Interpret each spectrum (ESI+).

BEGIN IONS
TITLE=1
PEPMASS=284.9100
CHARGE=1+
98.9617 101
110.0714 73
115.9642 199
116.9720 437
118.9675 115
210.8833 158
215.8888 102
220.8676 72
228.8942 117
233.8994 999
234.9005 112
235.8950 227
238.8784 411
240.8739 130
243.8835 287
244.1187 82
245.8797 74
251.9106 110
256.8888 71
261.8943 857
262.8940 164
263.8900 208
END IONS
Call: Reads as inorganic or metal-containing ion. Elutes at 8.2 min.

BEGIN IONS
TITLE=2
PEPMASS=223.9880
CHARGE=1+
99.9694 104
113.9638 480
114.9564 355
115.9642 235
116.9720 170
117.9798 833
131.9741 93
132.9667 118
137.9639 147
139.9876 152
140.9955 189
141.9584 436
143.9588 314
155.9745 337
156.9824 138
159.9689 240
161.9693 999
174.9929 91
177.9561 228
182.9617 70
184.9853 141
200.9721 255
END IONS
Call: Reads as inorganic or metal-containing ion. Elutes at 8.2 min.

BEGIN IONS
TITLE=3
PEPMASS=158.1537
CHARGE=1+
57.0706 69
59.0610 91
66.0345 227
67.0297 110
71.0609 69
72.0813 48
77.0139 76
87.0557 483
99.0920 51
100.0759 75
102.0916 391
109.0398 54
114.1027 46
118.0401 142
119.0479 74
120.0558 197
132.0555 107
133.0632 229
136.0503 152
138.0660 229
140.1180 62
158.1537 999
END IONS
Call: C9H20NO+; most likely C9H19NO as [M+H]+. No structure assigned. Some main peaks are unassigned, so the spectrum may be mixed. Elutes at 8.2 min.

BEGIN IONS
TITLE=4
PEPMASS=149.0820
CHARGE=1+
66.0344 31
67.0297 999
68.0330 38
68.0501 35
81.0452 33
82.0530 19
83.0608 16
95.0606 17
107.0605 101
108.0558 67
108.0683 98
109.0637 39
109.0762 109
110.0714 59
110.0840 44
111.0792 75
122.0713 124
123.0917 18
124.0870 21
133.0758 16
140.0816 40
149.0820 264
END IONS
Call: C7H9N4+; most likely C7H8N4 as [M+H]+. No structure assigned. Elutes at 8.2 min.
Structure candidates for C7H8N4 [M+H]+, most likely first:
(2,6-dimethylpyrimidin-4-yl)cyanamide, Cc1cc(NC#N)nc(C)n1 (0.40)
(4,6-Dimethylpyrimidin-2-yl)cyanamide, Cc1cc(C)nc(NC#N)n1 (0.14)
5,7-dimethyl-[1,2,4]triazolo[1,5-a]pyrimidine, Cc1cc(C)n2ncnc2n1 (0.10)
something else (0.36)
Peak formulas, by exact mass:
67.0297 = C3H3N2+ (loss of C4H6N2)
107.0605 = C6H7N2+ (loss of CH2N2)
108.0558 = C5H6N3+ (loss of C2H3N)
109.0762 = C6H9N2+ (loss of CN2)
110.0714 = C5H8N3+ (loss of C2HN)
122.0713 = C6H8N3+ (loss of HCN)
149.0820 = C7H9N4+ precursor

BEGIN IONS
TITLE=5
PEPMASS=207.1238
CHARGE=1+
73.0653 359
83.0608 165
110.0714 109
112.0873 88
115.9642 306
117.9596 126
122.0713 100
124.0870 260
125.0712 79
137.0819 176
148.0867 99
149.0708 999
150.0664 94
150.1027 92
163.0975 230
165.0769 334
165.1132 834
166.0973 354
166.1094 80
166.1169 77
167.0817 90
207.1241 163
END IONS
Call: Tentative composition C10H15N4O+. Elutes at 8.2 min.
Peak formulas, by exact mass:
73.0653 = C4H9O+
83.0608 = C4H7N2+
110.0714 = C5H8N3+ (loss of C5H7NO)
112.0873 = C5H10N3+ (loss of C5H5NO)
122.0713 = C6H8N3+ (loss of C4H7NO)
124.0870 = C6H10N3+ (loss of C4H5NO)
125.0712 = C6H9N2O+ (loss of C4H6N2)
137.0819 = C6H9N4+ (loss of C4H6O)
148.0867 = C8H10N3+ (loss of C2H5NO)
149.0708 = C8H9N2O+ (loss of C2H6N2)
150.0664 = C7H8N3O+ (loss of C3H7N)
150.1027 = C8H12N3+ (loss of C2H3NO)
163.0975 = C8H11N4+ (loss of C2H4O)
165.0769 = C7H9N4O+ (loss of C3H6)
165.1132 = C8H13N4+ (loss of C2H2O)
166.0973 = C8H12N3O+ (loss of C2H3N)
207.1241 = C10H15N4O+ precursor

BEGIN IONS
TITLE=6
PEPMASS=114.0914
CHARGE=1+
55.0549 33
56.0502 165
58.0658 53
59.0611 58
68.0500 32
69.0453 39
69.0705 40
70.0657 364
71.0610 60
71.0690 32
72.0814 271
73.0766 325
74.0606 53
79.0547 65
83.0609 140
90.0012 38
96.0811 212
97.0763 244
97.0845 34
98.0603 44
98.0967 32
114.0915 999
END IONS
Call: C6H12NO+; most likely C6H11NO as [M+H]+. No structure assigned. Elutes at 8.2 min.
Peak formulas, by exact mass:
55.0549 = C4H7+ (loss of C2H5NO)
56.0502 = C3H6N+ (loss of C3H6O)
58.0658 = C3H8N+ (loss of C3H4O)
68.0500 = C4H6N+ (loss of C2H6O)
69.0705 = C5H9+ (loss of CH3NO)
70.0657 = C4H8N+ (loss of C2H4O)
72.0814 = C4H10N+ (loss of C2H2O)
74.0606 = C3H8NO+ (loss of C3H4)
79.0547 = C6H7+ (loss of H2O + NH3)
96.0811 = C6H10N+ (loss of H2O)
98.0603 = C5H8NO+ (loss of CH4)
114.0915 = C6H12NO+ precursor

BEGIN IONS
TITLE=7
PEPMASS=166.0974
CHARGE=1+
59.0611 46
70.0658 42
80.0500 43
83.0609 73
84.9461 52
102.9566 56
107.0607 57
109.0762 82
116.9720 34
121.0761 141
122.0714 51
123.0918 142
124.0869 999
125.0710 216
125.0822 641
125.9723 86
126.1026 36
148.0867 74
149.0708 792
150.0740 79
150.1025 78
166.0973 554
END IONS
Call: C8H12N3O+; most likely C8H11N3O as [M+H]+. No structure assigned. Elutes at 8.2 min.
Peak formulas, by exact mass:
59.0611 = C2H7N2+
70.0658 = C4H8N+ (loss of C4H4N2O)
80.0500 = C5H6N+ (loss of C3H6N2O)
83.0609 = C4H7N2+ (loss of C4H5NO)
107.0607 = C6H7N2+ (loss of C2H5NO)
109.0762 = C6H9N2+ (loss of C2H3NO)
121.0761 = C7H9N2+ (loss of CH3NO)
122.0714 = C6H8N3+ (loss of C2H4O)
123.0918 = C7H11N2+ (loss of HNCO)
124.0869 = C6H10N3+ (loss of C2H2O)
125.0710 = C6H9N2O+ (loss of C2H3N)
148.0867 = C8H10N3+ (loss of H2O)
149.0708 = C8H9N2O+ (loss of NH3)
166.0973 = C8H12N3O+ precursor

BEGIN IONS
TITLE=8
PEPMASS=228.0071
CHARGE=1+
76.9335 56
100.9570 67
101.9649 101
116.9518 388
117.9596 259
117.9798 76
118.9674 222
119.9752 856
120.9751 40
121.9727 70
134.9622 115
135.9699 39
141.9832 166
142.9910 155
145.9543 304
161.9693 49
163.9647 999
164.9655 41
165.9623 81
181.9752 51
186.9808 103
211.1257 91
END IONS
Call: Reads as inorganic or metal-containing ion. Elutes at 8.2 min.

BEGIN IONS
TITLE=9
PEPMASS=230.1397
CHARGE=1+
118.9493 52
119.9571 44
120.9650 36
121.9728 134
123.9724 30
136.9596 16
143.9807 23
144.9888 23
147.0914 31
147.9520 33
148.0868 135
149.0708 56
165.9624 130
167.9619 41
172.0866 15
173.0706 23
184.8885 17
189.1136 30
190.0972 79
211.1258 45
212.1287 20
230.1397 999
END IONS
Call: Ion formula C12H16N5+; adduct and structure open. This scan alone may not settle the call. Elutes at 8.2 min.

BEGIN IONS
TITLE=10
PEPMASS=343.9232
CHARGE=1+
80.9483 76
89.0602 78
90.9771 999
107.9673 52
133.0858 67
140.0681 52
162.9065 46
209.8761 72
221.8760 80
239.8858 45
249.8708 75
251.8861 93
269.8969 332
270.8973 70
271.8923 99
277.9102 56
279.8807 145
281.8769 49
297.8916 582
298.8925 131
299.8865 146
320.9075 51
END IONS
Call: Reads as inorganic or metal-containing ion. Elutes at 8.2 min.

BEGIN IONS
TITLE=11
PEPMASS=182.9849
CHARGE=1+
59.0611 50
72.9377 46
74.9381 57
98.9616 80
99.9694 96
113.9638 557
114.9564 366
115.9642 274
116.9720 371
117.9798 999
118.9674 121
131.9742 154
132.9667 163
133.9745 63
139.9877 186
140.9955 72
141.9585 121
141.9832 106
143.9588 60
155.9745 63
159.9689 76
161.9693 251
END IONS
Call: Reads as inorganic or metal-containing ion. Elutes at 8.3 min.

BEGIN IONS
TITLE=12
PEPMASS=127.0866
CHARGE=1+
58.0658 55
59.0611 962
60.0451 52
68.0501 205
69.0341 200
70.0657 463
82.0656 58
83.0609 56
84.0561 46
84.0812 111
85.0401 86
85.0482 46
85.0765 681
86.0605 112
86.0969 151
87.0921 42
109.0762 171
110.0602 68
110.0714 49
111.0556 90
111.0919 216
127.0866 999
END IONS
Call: C6H11N2O+; most likely C6H10N2O as [M+H]+. No structure assigned. Elutes at 8.3 min.
Peak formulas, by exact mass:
58.0658 = C3H8N+ (loss of C3H3NO)
59.0611 = C2H7N2+ (loss of C4H4O)
60.0451 = C2H6NO+ (loss of C4H5N)
68.0501 = C4H6N+ (loss of C2H5NO)
69.0341 = C4H5O+ (loss of C2H6N2)
70.0657 = C4H8N+ (loss of C2H3NO)
82.0656 = C5H8N+ (loss of CH3NO)
83.0609 = C4H7N2+ (loss of C2H4O)
84.0812 = C5H10N+ (loss of HNCO)
85.0401 = C3H5N2O+ (loss of C3H6)
85.0765 = C4H9N2+ (loss of C2H2O)
86.0605 = C4H8NO+ (loss of C2H3N)
109.0762 = C6H9N2+ (loss of H2O)
110.0602 = C6H8NO+ (loss of NH3)
111.0556 = C5H7N2O+ (loss of CH4)
127.0866 = C6H11N2O+ precursor

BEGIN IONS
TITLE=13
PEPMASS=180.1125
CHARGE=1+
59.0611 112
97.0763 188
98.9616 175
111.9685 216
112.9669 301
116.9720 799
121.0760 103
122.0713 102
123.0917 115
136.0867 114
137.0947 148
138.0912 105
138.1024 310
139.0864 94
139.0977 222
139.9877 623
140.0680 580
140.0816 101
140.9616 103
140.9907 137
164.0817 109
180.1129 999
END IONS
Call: Tentative composition C9H14N3O+. The call may need more than this one scan. Elutes at 8.3 min.

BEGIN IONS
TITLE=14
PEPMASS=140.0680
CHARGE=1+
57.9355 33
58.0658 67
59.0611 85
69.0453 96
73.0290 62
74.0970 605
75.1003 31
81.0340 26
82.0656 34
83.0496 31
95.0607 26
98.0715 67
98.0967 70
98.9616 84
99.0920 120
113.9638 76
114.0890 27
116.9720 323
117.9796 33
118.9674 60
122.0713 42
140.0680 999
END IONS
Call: Low-mass fragments fit 98.0715 C4H8N3+. Elutes at 8.3 min.

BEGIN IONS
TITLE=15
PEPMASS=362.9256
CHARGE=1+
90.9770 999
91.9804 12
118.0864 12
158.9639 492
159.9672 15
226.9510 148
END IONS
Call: Reads as salt cluster ion (C5H5O10Na6+). Elutes at 8.3 min.

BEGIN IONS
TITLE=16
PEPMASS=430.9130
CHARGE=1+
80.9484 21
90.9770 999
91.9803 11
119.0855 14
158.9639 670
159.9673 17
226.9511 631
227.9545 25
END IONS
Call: Reads as salt cluster ion (C6H6O12Na7+). Elutes at 8.3 min.

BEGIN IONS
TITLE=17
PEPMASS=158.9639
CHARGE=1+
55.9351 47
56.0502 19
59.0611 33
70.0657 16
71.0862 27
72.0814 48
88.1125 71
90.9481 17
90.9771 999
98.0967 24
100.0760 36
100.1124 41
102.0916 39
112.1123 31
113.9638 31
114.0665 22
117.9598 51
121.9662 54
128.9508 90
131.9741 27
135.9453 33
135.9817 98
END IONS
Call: Reads as inorganic or metal-containing ion. Elutes at 8.3 min.

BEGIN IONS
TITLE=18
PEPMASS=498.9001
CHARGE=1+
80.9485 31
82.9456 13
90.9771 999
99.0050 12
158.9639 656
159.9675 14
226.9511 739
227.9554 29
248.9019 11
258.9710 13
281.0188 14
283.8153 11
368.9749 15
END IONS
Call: Reads as salt cluster ion (C7H3O10F6Na6+). Elutes at 8.3 min.

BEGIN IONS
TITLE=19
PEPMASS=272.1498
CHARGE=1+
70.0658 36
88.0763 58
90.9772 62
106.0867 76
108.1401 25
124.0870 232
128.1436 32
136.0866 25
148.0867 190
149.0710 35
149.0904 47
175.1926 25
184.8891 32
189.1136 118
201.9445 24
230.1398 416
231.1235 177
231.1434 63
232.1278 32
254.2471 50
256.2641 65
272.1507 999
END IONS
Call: Tentative composition C14H18N5O+. Another ion of the same compound would help confirm this. Elutes at 8.3 min.
Peak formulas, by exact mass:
70.0658 = C4H8N+
88.0763 = C4H10NO+
124.0870 = C6H10N3+
136.0866 = C7H10N3+
148.0867 = C8H10N3+
149.0710 = C8H9N2O+
189.1136 = C10H13N4+ (loss of C4H5NO)
230.1398 = C12H16N5+ (loss of C2H2O)
231.1235 = C12H15N4O+ (loss of C2H3N)
272.1507 = C14H18N5O+ precursor

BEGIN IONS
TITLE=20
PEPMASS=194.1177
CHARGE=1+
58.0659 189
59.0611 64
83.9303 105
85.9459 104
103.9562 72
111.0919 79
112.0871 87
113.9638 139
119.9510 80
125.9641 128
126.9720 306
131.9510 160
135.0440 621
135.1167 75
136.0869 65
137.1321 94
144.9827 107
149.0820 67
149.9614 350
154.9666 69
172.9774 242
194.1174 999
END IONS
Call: Ion formula C11H16NO2+; adduct and structure open. This scan alone may not settle the call. Elutes at 8.3 min.

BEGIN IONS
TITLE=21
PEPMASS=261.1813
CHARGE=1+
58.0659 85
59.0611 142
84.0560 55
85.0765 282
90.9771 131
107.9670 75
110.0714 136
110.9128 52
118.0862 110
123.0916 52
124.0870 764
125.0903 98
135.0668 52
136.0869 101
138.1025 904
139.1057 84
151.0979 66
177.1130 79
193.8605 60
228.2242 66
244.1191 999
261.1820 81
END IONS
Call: Low-mass fragments fit 151.0979 C7H11N4+, 138.1025 C7H12N3+, 136.0869 C7H10N3+, 135.0668 C6H7N4+, 124.0870 C6H10N3+, 118.0862 C5H12NO2+, 110.0714 C5H8N3+, 85.0765 C4H9N2+, 84.0560 C3H6N3+. Elutes at 8.3 min.

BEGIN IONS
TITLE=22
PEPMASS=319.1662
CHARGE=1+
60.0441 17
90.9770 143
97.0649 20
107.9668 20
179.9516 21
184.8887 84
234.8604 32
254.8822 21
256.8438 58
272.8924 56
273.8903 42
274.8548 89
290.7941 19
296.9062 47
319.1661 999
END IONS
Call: Low-mass fragments fit 97.0649 C6H9O+, 60.0441 C2H6NO+. Elutes at 8.3 min.

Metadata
Source: Homo sapiens
Mass spectrometer: Q Exactive
Study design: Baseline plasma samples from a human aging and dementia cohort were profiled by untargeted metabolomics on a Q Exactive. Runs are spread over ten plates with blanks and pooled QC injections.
Material: blood plasma
Title: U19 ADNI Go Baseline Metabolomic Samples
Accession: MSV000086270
